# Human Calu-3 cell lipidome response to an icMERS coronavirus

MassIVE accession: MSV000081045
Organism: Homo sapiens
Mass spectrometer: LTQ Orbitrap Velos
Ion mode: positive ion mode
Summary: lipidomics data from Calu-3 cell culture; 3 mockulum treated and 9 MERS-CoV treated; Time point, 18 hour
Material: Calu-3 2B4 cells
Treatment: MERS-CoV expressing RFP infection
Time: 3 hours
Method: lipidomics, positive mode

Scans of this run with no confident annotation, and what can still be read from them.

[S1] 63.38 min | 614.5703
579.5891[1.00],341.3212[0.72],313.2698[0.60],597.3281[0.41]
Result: Best ion formula, uncertain: C37H76NO5+. Much of the strong signal is not assigned to this ion.

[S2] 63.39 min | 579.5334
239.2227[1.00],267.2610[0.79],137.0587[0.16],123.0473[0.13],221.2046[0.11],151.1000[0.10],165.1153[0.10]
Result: The ion is C37H71O4+. A better scan would help confirm this.

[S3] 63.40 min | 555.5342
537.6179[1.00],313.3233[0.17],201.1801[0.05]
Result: Reads as inorganic or metal-containing ion.
